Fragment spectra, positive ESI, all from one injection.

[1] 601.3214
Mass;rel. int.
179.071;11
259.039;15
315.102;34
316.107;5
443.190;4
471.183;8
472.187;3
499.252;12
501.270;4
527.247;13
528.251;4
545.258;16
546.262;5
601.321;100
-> Formula candidates: C30H49O12+ (97% of fragment height). Neutral losses: C4H8 to 545.258. RT 8.2 min.

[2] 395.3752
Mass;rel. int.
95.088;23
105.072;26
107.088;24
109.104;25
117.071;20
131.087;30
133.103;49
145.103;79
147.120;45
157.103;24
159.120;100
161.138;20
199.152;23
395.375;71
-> Unassigned. RT 7.8 min.

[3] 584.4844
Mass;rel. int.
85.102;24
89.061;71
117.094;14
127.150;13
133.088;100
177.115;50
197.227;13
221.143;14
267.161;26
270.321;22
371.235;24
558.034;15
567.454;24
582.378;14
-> Neutral losses: NH3 to 567.454. Low-mass fragments fit 85.102 C6H13+. RT 7.9 min.

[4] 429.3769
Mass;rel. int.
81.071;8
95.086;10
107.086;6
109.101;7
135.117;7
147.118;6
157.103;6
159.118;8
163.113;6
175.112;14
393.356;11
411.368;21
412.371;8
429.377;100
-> Formula candidates: C26H53O2S+ (100% of fragment height). Neutral losses: H2O to 411.368, 2 H2O to 393.356. Low-mass fragments fit 135.117 C10H15+, 107.086 C8H11+, 81.071 C6H9+. RT 9.4 min.

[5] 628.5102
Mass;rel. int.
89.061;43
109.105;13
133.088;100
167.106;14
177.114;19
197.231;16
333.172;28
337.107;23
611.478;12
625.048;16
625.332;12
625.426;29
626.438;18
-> Neutral losses: NH3 to 611.478. Low-mass fragments fit 89.061 C4H9O2+. RT 8.1 min.

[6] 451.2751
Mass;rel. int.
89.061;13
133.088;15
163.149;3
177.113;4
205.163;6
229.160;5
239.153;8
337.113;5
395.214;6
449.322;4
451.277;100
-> Neutral losses: C4H8 to 395.214. Low-mass fragments fit 163.149 C12H19+, 89.061 C4H9O2+. RT 7.9 min.

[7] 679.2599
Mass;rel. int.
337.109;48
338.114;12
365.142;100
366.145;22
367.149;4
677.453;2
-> Formula candidates: C33H43O15+ (92% of fragment height). RT 8.7 min.

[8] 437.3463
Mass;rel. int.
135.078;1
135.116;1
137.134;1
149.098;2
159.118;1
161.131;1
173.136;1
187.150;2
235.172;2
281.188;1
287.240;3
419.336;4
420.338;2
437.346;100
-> Formula candidates: C27H49O2S+ (86% of fragment height). Neutral losses: H2O to 419.336. Low-mass fragments fit 137.134 C10H17+. RT 8.9 min.

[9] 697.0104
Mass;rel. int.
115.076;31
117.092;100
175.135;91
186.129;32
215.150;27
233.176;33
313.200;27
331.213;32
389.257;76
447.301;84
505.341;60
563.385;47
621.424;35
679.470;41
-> Low-mass fragments fit 117.092 C6H13O2+. RT 9.0 min.

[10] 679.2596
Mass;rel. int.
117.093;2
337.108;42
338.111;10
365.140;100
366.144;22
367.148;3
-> Formula candidates: C33H43O15+ (92% of fragment height). RT 9.0 min.

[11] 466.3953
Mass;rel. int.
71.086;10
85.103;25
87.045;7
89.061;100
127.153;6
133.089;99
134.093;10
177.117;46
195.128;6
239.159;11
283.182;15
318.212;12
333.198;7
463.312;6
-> Low-mass fragments fit 89.061 C4H9O2+, 87.045 C4H7O2+, 71.086 C5H11+. RT 7.4 min.

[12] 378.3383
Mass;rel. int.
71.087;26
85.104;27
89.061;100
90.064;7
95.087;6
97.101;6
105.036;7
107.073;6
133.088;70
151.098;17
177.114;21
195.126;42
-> Low-mass fragments fit 97.101 C7H13+, 89.061 C4H9O2+, 71.087 C5H11+. RT 7.6 min.

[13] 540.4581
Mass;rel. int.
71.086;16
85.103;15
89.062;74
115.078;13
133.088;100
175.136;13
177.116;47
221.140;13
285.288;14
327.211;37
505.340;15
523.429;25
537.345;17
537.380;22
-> Best ion formula, uncertain: C32H62NO5+. This scan alone may not settle the call. RT 7.9 min.
Peaks: 523.429 C32H59O5+ (NH3 lost); 85.103 C6H13+; 71.086 C5H11+

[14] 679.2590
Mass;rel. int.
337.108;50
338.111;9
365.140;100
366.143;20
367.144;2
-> Formula candidates: C33H43O15+ (96% of fragment height). RT 9.2 min.

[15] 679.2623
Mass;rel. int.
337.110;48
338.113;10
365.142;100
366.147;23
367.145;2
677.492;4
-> Formula candidates: C33H43O15+ (86% of fragment height). RT 8.2 min.

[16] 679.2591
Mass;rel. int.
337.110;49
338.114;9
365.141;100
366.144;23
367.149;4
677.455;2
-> Formula candidates: C33H43O15+ (92% of fragment height). RT 8.7 min.

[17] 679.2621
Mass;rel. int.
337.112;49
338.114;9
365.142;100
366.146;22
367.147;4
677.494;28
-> Formula candidates: C33H43O15+ (82% of fragment height). RT 8.0 min.

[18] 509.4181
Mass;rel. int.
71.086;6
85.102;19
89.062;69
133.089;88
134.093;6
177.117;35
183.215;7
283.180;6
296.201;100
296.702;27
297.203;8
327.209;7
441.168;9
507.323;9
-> Low-mass fragments fit 85.102 C6H13+, 71.086 C5H11+. RT 7.5 min.

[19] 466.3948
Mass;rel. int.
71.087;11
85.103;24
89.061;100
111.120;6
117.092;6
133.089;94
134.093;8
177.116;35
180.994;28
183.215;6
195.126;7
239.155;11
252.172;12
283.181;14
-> Low-mass fragments fit 117.092 C6H13O2+, 85.103 C6H13+, 71.087 C5H11+. RT 7.6 min.

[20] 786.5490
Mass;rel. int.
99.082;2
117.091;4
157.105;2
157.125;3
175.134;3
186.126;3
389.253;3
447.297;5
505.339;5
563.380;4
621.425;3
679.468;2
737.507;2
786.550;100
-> Low-mass fragments fit 99.082 C6H11O+. RT 9.6 min.

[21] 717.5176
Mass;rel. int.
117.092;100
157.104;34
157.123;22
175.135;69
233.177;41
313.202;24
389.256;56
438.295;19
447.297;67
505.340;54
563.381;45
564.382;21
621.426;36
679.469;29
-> Low-mass fragments fit 157.123 C9H17O2+. RT 9.2 min.

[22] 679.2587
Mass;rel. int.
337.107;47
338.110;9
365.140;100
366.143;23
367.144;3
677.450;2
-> Formula candidates: C33H43O15+ (92% of fragment height); C31H44NaO15+ (92% of fragment height). RT 9.2 min.

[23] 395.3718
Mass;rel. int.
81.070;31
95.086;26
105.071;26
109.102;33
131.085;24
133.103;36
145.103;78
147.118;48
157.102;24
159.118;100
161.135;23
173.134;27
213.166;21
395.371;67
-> Low-mass fragments fit 109.102 C8H13+, 95.086 C7H11+, 81.070 C6H9+. RT 9.3 min.

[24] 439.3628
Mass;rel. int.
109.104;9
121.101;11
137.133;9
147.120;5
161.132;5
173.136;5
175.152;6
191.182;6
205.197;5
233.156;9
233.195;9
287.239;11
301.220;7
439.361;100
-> The ion is C30H47O2+. This scan alone may not settle the call. RT 9.1 min.

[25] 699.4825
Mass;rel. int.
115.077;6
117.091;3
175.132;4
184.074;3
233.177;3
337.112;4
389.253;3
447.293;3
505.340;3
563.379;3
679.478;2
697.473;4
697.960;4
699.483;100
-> Best ion formula, uncertain: C38H69NO8P+. The selected precursor is its M+1 isotope peak. RT 9.1 min.

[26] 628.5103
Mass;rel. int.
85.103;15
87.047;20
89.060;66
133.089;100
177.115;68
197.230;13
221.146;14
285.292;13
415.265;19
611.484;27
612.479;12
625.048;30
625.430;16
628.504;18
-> Neutral losses: NH3 to 611.484. Low-mass fragments fit 89.060 C4H9O2+, 85.103 C6H13+. RT 8.1 min.

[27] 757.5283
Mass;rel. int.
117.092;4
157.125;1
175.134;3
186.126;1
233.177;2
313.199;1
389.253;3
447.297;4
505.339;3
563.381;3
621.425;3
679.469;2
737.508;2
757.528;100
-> Best ion formula, uncertain: C42H75N2NaO6P+. This ion alone may not settle the call. RT 9.4 min.
Peaks: 757.528 C42H75N2NaO6P+ precursor; 117.092 C6H13O2+

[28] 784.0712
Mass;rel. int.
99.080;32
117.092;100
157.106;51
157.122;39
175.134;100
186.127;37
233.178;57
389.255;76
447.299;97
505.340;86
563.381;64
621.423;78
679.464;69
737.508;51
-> No annotation. RT 9.6 min.

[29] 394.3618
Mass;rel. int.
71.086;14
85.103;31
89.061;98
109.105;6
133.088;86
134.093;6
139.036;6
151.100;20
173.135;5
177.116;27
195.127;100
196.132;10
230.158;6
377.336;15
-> Neutral losses: NH3 to 377.336. Low-mass fragments fit 89.061 C4H9O2+, 71.086 C5H11+. RT 7.5 min.

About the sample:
Sample origin: Homo sapiens
Acquired on: maXis
Preparation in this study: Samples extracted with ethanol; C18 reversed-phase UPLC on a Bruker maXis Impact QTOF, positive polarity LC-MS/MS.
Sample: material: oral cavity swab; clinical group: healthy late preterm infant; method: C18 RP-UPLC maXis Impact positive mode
